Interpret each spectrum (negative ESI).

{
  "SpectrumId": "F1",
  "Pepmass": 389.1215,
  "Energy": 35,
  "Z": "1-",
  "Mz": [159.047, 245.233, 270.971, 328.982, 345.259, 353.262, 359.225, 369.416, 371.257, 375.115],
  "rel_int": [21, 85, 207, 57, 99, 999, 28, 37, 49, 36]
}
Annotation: Best ion formula, uncertain: C14H26ClO10-. This ion alone may not settle the call. Much of the strong signal is not assigned to this ion. RT = 1687 s

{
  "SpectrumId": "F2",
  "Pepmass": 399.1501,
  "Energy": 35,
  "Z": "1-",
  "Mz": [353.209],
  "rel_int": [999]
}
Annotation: Best ion formula, uncertain: C15H27O12-. This scan alone may not settle the call. Much of the strong signal is not assigned to this ion. RT = 1695 s

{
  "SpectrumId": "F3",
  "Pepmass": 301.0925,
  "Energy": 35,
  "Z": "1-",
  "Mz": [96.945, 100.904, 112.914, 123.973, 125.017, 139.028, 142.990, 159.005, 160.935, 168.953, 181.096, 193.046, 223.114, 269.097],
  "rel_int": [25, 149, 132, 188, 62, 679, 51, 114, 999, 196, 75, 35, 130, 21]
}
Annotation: Best ion formula, uncertain: C13H17O8-. This ion alone may not settle the call. Much of the strong signal is not assigned to this ion. RT = 1696 s

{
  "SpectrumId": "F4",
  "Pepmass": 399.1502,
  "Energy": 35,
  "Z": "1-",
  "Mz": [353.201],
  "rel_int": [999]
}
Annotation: Best ion formula, uncertain: C15H27O12-. This scan alone may not settle the call. Much of the strong signal is not assigned to this ion. RT = 1697 s

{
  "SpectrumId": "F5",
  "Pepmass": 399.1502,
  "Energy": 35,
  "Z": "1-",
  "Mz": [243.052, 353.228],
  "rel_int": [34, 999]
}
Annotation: Best ion formula, uncertain: C15H27O12-. This scan alone may not settle the call. Much of the strong signal is not assigned to this ion. RT = 1700 s

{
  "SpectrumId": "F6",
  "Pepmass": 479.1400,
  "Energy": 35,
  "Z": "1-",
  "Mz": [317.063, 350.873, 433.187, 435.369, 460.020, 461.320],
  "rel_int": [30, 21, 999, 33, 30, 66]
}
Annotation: Best ion formula, uncertain: C19H27O14-. This ion alone may not settle the call. Much of the strong signal is not assigned to this ion. RT = 1704 s

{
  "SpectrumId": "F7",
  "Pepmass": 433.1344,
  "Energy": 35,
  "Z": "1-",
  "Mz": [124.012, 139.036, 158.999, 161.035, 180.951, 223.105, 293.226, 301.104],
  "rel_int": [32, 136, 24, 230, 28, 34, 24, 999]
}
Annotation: Best ion formula, uncertain: C18H25O12-. This scan alone may not settle the call. Much of the strong signal is not assigned to this ion. RT = 1707 s

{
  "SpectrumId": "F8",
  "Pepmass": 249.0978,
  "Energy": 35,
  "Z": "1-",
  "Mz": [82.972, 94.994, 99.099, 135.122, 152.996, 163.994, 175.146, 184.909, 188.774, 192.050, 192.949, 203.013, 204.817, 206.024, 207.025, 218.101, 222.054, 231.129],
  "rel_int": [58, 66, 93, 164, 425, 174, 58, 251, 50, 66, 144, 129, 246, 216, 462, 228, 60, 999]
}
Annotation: Best ion formula, uncertain: C10H17O7-. This ion alone may not settle the call. Much of the strong signal is not assigned to this ion. RT = 1713 s

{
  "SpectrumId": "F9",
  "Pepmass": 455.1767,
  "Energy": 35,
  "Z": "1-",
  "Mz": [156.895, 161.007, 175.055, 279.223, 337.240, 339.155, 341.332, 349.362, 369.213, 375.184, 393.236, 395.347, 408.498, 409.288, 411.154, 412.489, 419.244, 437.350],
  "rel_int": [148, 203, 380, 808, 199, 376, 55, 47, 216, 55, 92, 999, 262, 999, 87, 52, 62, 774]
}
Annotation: Best ion formula, uncertain: C18H31O13-. This ion alone may not settle the call. Much of the strong signal is not assigned to this ion. RT = 1720 s

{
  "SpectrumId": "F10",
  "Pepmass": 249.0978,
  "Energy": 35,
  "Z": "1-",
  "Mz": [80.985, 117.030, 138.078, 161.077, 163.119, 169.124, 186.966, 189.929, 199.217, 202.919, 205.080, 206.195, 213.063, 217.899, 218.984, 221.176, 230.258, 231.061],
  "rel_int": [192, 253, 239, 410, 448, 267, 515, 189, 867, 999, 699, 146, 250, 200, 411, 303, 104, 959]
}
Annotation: Best ion formula, uncertain: C10H17O7-. This ion alone may not settle the call. Much of the strong signal is not assigned to this ion. RT = 1737 s

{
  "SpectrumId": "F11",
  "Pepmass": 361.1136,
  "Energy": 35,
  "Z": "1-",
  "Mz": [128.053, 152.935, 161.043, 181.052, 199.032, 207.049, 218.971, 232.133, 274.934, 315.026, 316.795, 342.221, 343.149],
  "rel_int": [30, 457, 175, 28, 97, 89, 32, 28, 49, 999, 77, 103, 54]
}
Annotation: Best ion formula, uncertain: C15H21O10-. This scan alone may not settle the call. Much of the strong signal is not assigned to this ion. RT = 1740 s

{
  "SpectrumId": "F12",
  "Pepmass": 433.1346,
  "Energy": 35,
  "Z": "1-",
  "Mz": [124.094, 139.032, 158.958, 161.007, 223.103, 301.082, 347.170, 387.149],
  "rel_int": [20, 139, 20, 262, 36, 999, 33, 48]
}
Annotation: Best ion formula, uncertain: C18H25O12-. This scan alone may not settle the call. Much of the strong signal is not assigned to this ion. RT = 1747 s

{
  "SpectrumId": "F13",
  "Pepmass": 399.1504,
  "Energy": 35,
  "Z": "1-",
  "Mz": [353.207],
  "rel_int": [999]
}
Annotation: The ion is C15H27O12-. This scan alone may not settle the call. Much of the strong signal is not assigned to this ion. RT = 1749 s

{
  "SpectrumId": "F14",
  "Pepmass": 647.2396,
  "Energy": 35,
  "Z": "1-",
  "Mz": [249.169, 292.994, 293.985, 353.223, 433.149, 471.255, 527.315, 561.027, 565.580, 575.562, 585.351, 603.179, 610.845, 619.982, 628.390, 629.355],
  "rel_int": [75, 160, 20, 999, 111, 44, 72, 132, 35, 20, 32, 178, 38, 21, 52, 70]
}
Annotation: Tentative formulas, best first: C30H39N4O10S- 0.12. RT = 1749 s

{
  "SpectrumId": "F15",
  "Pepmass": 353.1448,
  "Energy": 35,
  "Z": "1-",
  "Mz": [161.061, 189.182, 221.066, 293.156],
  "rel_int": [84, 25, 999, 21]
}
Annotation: Tentatively CCCOC1OC(CO)C(O)C(O)C1OC1OCC(O)C(O)C1O or a related isomer (C14H26O10, [M-H]-). This scan alone may not settle the call. (p = 0.57). RT = 1753 s.
Chance of each structure for C14H26O10 [M-H]-: CCCOC1OC(CO)C(O)C(O)C1OC1OCC(O)C(O)C1O (0.57) | CC(C)OC1OC(COC2OCC(O)(CO)C2O)C(O)C(O)C1O (0.13) | CCCOC1OC(COC2OCC(O)C(O)C2O)C(O)C(O)C1O (0.05) | CC(C)OC1OC(COC2OCC(O)C(O)C2O)C(O)C(O)C1O (0.03) | other (0.22)
Fragment ions: m/z 161.061 C10H9O2- | m/z 221.066 C8H13O7-

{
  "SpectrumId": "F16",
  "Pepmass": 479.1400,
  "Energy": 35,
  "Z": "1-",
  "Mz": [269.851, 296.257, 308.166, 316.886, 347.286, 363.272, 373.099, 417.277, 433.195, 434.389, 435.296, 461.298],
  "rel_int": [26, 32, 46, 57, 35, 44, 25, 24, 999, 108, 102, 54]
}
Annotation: Best ion formula, uncertain: C19H27O14-. This ion alone may not settle the call. Much of the strong signal is not assigned to this ion. RT = 1754 s

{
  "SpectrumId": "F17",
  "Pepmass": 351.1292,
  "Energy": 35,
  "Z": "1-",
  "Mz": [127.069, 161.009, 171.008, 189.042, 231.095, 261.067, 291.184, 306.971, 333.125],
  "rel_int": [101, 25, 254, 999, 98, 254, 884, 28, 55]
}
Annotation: Best ion formula, uncertain: C14H23O10-. This scan alone may not settle the call. RT = 1761 s

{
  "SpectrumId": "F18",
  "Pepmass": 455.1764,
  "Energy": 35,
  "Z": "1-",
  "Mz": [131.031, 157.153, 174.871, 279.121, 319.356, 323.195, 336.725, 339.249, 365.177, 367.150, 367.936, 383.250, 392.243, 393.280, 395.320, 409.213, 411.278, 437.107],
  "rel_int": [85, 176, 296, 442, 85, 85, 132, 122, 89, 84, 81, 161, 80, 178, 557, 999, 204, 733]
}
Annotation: The ion is C18H31O13-. This scan alone may not settle the call. Much of the strong signal is not assigned to this ion. RT = 1764 s

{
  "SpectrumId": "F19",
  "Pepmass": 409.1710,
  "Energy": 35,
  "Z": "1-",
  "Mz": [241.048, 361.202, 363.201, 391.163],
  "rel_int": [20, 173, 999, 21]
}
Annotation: Best ion formula, uncertain: C17H29O11-. This scan alone may not settle the call. Much of the strong signal is not assigned to this ion. RT = 1766 s

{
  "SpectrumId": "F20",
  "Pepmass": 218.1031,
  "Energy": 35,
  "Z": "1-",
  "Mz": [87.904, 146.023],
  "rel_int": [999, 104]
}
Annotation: Best ion formula, uncertain: C9H16NO5-. Much of the strong signal is not assigned to this ion. RT = 1769 s

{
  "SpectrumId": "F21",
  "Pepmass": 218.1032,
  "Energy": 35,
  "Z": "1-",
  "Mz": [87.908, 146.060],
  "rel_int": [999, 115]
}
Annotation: The ion is C9H16NO5-. This scan alone may not settle the call. Much of the strong signal is not assigned to this ion. RT = 1771 s

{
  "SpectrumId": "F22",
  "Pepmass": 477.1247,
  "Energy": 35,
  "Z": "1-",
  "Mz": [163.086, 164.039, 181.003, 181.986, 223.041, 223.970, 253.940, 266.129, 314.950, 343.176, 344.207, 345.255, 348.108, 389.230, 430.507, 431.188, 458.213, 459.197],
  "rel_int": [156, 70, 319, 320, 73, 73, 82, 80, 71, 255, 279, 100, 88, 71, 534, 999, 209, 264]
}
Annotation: Best ion formula, uncertain: C19H25O14-. This scan alone may not settle the call. Much of the strong signal is not assigned to this ion. RT = 1771 s

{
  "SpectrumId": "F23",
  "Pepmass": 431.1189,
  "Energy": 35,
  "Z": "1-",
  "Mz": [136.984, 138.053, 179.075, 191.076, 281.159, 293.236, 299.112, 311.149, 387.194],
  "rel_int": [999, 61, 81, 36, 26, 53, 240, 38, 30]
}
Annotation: Best ion formula, uncertain: C18H23O12-. This ion alone may not settle the call. Much of the strong signal is not assigned to this ion. RT = 1779 s

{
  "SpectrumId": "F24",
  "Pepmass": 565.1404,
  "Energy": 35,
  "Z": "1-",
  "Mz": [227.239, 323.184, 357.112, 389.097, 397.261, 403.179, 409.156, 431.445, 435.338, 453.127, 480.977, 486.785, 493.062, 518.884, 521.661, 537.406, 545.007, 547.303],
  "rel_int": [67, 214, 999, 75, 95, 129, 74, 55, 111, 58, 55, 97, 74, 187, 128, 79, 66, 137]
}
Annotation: Best ion formula, uncertain: C22H29O17-. This scan alone may not settle the call. RT = 1784 s

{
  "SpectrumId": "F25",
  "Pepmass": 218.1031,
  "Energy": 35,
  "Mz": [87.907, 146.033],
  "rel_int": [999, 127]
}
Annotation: Best ion formula, uncertain: C9H16NO5-. Much of the strong signal is not assigned to this ion. RT = 1793 s

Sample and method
Listed for the study as a whole: Petroselinum crispum, blank sample
MS platform: LTQ-FT (Thermo Fisher Scientific)
Sample metadata: treatment: cultivation shelf grown, 34S labeled; cultivar: Paramount; organism: Petroselinum crispum
Dataset: LC-MS analysis of parsley
Repository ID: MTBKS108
